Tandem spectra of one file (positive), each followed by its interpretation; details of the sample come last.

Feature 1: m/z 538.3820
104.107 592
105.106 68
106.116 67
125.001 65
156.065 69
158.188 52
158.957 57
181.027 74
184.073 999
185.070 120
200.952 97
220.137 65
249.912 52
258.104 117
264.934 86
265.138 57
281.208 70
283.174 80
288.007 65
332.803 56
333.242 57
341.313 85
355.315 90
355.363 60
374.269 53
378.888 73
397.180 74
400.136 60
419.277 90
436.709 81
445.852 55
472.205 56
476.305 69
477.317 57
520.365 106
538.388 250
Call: A weak lead: LPC 19:0, C27H56NO7P, [M+H]+. Elutes at 7.0 min.
Peaks:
538.388: C27H57NO7P+ precursor
281.208: C17H29O3+
184.073: C5H15NO4P+
156.065: C7H10NO3+
104.107: C5H14NO+

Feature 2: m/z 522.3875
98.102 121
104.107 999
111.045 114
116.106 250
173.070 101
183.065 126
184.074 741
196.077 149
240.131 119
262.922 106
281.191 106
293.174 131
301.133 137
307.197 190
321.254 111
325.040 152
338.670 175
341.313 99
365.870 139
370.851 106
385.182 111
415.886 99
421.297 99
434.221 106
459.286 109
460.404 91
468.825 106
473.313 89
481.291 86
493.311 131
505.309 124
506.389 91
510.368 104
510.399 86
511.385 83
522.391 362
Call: Tentative composition C27H57NO6P+. A better scan would help confirm this. Elutes at 7.0 min.

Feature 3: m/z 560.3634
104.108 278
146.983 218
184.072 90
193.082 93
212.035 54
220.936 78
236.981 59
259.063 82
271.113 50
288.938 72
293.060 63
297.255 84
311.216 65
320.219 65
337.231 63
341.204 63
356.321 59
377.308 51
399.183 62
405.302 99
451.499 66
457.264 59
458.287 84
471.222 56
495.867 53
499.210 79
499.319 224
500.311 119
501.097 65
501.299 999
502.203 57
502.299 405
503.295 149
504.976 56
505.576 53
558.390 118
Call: A weak lead: LPC 19:0, C27H56NO7P, [M+Na]+. A better scan would help confirm this. Elutes at 7.0 min.
Peaks:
501.299: C24H47NaO7P+ loss of C3H9N
500.311: C24H48NNaO6P+ loss of C3H8O
499.319: C25H49NaO6P+ loss of C2H7NO
457.264: C22H43NaO6P+ loss of C5H13NO
405.302: C25H41O4+ loss of C2H15NNaO3P
377.308: C24H41O3+ loss of C3H15NNaO4P
341.204: C15H34O6P+
337.231: C18H34NaO4+
311.216: C16H32NaO4+
104.108: C5H14NO+

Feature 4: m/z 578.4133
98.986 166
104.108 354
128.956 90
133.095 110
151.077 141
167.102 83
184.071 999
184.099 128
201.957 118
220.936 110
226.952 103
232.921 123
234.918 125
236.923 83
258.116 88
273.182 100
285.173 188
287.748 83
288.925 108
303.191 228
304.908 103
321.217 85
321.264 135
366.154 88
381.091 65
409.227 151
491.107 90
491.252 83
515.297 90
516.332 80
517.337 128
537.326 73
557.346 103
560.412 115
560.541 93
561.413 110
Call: Likely the lipid LPC 22:1 (C30H60NO7P, [M+H]+). Elutes at 7.5 min.
Peaks:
560.412: C30H59NO6P+ loss of H2O
321.217: C16H34O4P+
273.182: C18H25O2+
184.071: C5H15NO4P+
104.108: C5H14NO+
98.986: H4O4P+

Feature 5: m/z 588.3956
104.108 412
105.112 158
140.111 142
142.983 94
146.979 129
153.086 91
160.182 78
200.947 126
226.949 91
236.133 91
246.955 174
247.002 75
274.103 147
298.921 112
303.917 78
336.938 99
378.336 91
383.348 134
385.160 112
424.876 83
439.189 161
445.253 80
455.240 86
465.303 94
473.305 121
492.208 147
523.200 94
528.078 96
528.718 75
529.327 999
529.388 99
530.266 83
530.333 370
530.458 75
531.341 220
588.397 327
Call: A weak lead: LPC 21:0, C29H60NO7P, [M+Na]+. Elutes at 7.6 min.
Peaks:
588.397: C29H60NNaO7P+ precursor
531.341: C26H53NaO7P+ loss of C3H7N
529.327: C26H51NaO7P+ loss of C3H9N
383.348: C24H47O3+
153.086: C7H14NaO2+
104.108: C5H14NO+

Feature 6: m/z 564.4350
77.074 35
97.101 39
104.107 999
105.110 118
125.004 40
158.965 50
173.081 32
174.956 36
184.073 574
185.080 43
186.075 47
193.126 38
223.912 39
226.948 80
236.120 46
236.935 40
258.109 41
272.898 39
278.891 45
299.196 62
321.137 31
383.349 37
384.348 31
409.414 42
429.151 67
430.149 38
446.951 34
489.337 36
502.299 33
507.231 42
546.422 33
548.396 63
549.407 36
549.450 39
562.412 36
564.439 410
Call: Tentative composition C30H63NO6P+. Elutes at 7.7 min.
Peaks:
564.439: C30H63NO6P+ precursor
299.196: C13H32O5P+
258.109: C8H21NO6P+
184.073: C5H15NO4P+
104.107: C5H14NO+

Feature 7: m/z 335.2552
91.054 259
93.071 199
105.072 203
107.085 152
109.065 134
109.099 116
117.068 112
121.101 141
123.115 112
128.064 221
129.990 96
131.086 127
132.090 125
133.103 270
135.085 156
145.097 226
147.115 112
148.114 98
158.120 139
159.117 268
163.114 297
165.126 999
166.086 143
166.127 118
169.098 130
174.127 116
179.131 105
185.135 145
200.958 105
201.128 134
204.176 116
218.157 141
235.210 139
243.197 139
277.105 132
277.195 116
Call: Tentative composition C21H35O3+. A better scan would help confirm this. Much of the strong signal is not assigned to this ion. Elutes at 8.1 min.

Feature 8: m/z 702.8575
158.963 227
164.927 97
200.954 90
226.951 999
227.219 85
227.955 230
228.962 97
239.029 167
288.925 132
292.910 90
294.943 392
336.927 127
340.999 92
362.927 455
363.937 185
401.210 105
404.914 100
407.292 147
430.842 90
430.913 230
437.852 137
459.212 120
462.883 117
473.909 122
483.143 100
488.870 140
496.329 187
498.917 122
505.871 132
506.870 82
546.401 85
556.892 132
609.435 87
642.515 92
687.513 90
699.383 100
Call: Reads as salt cluster ion (C7H14O21P2Na9+). A better scan would help confirm this. Elutes at 9.0 min.

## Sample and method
Species named by the depositors: Scleractinia
Mass spectrometer: maXis
Preparation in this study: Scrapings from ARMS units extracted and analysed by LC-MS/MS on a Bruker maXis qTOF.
Material: ARMS unit scrapings
Method: maXis qTOF LC-MS
Setting: coral reef with pH gradient, Papua New Guinea
Title: Papua New Guinea pH gradient ARMS
MassIVE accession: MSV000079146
